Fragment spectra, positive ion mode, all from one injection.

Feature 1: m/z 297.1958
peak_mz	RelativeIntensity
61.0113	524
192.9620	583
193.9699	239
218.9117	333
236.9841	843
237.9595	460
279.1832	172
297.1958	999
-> Ion formula C19H25N2O+; adduct and structure open. This scan alone may not settle the call. Much of the strong signal is not assigned to this ion.

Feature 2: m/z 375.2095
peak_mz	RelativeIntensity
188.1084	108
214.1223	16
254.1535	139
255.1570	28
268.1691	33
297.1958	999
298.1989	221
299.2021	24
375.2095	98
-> Tentative formulas, best first: C21H31N2O2S+ (60% of fragment height). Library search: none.

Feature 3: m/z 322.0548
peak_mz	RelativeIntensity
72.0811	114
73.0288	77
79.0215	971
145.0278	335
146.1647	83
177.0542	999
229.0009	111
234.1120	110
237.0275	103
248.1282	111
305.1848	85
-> By mass alone: 73.0288 C3H5O2+, 72.0811 C4H10N+. Formula: undetermined. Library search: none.

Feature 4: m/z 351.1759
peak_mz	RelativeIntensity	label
203.1390	999	C9H19N2O3+ (loss of C5H8O5)
204.1423	89
351.1760	807	precursor
-> Ion formula C14H27N2O8+; adduct and structure open. Another ion of the same compound would help confirm this.

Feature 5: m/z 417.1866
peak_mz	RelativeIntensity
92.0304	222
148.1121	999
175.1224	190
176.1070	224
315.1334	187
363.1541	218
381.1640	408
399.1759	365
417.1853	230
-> Neutral losses: H2O to 399.1759, 3 H2O to 363.1541. By mass alone: 148.1121 C10H14N+. Formula: undetermined. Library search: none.

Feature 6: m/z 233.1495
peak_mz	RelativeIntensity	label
189.1233	177	C8H17N2O3+ (loss of C2H4O)
203.1390	999	C9H19N2O3+ (loss of CH2O)
204.1423	89
229.1547	288
233.1495	562	precursor
-> Likely formula C10H20N2O4 ([M+H]+, ion C10H21N2O4+).

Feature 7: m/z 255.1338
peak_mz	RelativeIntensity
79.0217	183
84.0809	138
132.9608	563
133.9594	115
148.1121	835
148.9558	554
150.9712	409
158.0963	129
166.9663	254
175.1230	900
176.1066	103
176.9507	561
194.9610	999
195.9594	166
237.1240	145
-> Ion formula C12H19N2O4+; adduct and structure open. Much of the strong signal is not assigned to this ion.

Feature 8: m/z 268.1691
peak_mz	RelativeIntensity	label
62.0190	74
92.0290	89
130.0653	181	C9H8N+ (loss of C9H14O)
159.0678	349	C10H9NO+•
172.0755	526	C11H10NO+ (loss of C7H12)
233.0655	89
268.1696	999	precursor
-> Likely formula C18H21NO ([M+H]+, ion C18H22NO+). Class: Quinolines and derivatives.

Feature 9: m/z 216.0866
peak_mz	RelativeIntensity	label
70.0657	286	C4H8N+ pyrrolinium (proline/pyrrolidine immonium)
79.0216	132
101.0233	137	C4H5O3+ (loss of C5H9NO2)
116.0052	298
116.0707	170	C5H10NO2+ (loss of C4H4O3)
147.0048	140
170.0816	173	C8H12NO3+ (loss of CH2O2)
198.0762	999	C9H12NO4+ (loss of H2O)
-> [M+H]+ of C9H13NO5, probably Succinyl-L-proline, O=C(O)CCC(=O)N1CCCC1C(=O)O. Class: Carboxylic acids and derivatives.
Structure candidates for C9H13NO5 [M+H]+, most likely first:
Succinyl-L-proline, O=C(O)CCC(=O)N1CCCC1C(=O)O (0.74)
something else (0.26)

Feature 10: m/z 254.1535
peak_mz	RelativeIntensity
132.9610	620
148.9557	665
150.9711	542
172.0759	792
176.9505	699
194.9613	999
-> Ion formula C17H20NO+; adduct and structure open. This scan alone may not settle the call. Much of the strong signal is not assigned to this ion.

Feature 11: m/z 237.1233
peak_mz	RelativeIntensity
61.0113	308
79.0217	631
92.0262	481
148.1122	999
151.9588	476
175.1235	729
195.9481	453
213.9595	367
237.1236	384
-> Likely formula C12H16N2O3 ([M+H]+, ion C12H17N2O3+).

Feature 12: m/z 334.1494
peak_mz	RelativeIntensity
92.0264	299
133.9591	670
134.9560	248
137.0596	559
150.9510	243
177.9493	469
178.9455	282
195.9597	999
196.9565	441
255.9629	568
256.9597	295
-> Likely formula C14H20O8 ([M+NH4]+, ion C14H24NO8+). Much of the strong signal is not assigned to this ion.

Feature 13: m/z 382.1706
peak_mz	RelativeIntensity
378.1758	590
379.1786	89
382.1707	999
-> Best ion formula, uncertain: C15H28NO10+. This scan alone may not settle the call.

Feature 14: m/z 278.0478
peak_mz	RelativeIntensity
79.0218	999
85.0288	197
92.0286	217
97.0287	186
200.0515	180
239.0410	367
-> By mass alone: 97.0287 C5H5O2+, 85.0288 C4H5O2+. Formula: undetermined. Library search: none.

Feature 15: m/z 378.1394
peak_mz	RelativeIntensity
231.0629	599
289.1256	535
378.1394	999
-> Ion formula C15H24NO10+; adduct and structure open. This scan alone may not settle the call.
